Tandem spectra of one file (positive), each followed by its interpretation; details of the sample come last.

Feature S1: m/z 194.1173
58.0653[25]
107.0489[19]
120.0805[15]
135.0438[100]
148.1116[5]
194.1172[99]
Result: Tentatively (4-carboxyphenyl)methyl-trimethylazanium, C[N+](C)(C)Cc1ccc(C(=O)O)cc1 or a related isomer (C11H16NO2, [M]+). (p = 0.52). Elutes at 121 s.
Fragment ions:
  58.0653 = C3H8N+
  107.0489 = C7H7O+ (C4H9NO lost)
  120.0805 = C8H10N+ (C3H6O2 lost)
  135.0438 = C8H7O2+ (C3H9N lost)
  148.1116 = C10H14N+ (CH2O2 lost)
  194.1172 = C11H16NO2+ precursor
Structure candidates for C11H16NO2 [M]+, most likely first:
  (4-carboxyphenyl)methyl-trimethylazanium, C[N+](C)(C)Cc1ccc(C(=O)O)cc1 0.40
  (3-carboxyphenyl)methyl-trimethylazanium, C[N+](C)(C)Cc1cccc(C(=O)O)c1 0.06
  other 0.54

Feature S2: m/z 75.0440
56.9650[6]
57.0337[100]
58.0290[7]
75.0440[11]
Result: C3H7O2+; most likely C3H6O2 as [M+H]+. No structure assigned. (p = 0.98). Elutes at 123 s.
Fragment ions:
  57.0337 = C3H5O+ (H2O lost)
  75.0440 = C3H7O2+ precursor
Structure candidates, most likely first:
  propionate, CCC(=O)O as [M+H]+ 0.24
  Reuterin, O=CCCO as [M+H]+ 0.13
  Hydroxyacetone, CC(=O)CO as [M+H]+ 0.11
  Glycerol, OCC(O)CO as [M+H-H2O]+ 0.05
  other 0.47

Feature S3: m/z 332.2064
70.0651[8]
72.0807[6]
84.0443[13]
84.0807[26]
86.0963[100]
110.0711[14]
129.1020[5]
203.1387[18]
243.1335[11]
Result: Ion formula probably C16H30NO6+. This scan alone may not settle the call. (p = 0.68). Elutes at 123 s.
Fragment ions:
  70.0651 = C4H8N+
  72.0807 = C4H10N+
  84.0443 = C4H6NO+
  84.0807 = C5H10N+
  86.0963 = C5H12N+

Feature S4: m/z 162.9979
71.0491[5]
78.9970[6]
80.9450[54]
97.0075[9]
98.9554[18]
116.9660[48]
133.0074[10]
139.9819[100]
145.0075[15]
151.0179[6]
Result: Likely inorganic or metal-containing ion. This scan alone may not settle the call. (p = 0.78). Elutes at 123 s.

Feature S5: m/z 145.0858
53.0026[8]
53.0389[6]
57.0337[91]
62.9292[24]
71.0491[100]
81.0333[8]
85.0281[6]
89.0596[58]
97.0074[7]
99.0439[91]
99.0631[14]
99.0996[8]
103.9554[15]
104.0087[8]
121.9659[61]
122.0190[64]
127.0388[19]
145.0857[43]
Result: The ion is C7H13O3+. (p = 1.00). Elutes at 129 s.
Fragment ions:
  53.0026 = C3HO+ (C4H12O2 lost)
  53.0389 = C4H5+ (C3H8O3 lost)
  57.0337 = C3H5O+ (C4H8O2 lost)
  71.0491 = C4H7O+ (C3H6O2 lost)
  81.0333 = C5H5O+ (C2H8O2 lost)
  85.0281 = C4H5O2+ (C3H8O lost)
  89.0596 = C4H9O2+ (C3H4O lost)
  99.0439 = C5H7O2+ (C2H6O lost)
  145.0857 = C7H13O3+ precursor
Structure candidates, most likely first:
  1-butyrylglycerol, CCCC(=O)OCC(O)CO as [M+H-H2O]+ 0.21
  3-oxopropyl butanoate, CCCC(=O)OCCC=O as [M+H]+ 0.03
  other 0.76

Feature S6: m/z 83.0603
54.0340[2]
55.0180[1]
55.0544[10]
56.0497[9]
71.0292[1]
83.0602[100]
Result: C4H7N2+; most likely C4H6N2 as [M+H]+. No structure assigned. (p = 0.91). Elutes at 136 s.
Fragment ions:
  54.0340 = C3H4N+ (CH3N lost)
  56.0497 = C3H6N+ (HCN lost)
  83.0602 = C4H7N2+ precursor
Structure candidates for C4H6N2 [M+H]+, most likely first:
  Fomepizole, Cc1cn[nH]c1 0.23
  4-methylimidazole, Cc1cnc[nH]1 0.04
  other 0.73

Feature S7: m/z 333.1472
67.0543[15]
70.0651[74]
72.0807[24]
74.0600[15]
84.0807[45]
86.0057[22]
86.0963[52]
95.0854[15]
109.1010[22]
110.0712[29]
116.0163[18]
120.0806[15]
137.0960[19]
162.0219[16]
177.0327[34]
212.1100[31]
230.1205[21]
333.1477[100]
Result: Ion formula probably C14H25N2O5S+. This scan alone may not settle the call. (p = 0.82). Elutes at 143 s.
Fragment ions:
  67.0543 = C5H7+
  70.0651 = C4H8N+
  72.0807 = C4H10N+
  74.0600 = C3H8NO+
  84.0807 = C5H10N+
  86.0057 = C3H4NS+
  86.0963 = C5H12N+
  95.0854 = C7H11+
  109.1010 = C8H13+
  116.0163 = C4H6NOS+
  120.0806 = C8H10N+
  137.0960 = C9H13O+
  162.0219 = C5H8NO3S+
  212.1100 = C11H18NOS+
  230.1205 = C11H20NO2S+
  333.1477 = C14H25N2O5S+ precursor

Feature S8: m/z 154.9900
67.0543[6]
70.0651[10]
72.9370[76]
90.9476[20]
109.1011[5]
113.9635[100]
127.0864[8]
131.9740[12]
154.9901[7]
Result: Likely inorganic or metal-containing ion. (p = 0.80). Elutes at 143 s.

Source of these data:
Sample origin: Mus musculus
Mass spectrometer: Q Exactive
Distance from anus: 15 cm
Method: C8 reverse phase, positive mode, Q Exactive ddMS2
Treatment: uninfected control
Time: 12 days post infection
Setting: ileum
Health: healthy
Material: small intestine tissue
Data set: Mice GIMap Small-Intestine Positive
Repository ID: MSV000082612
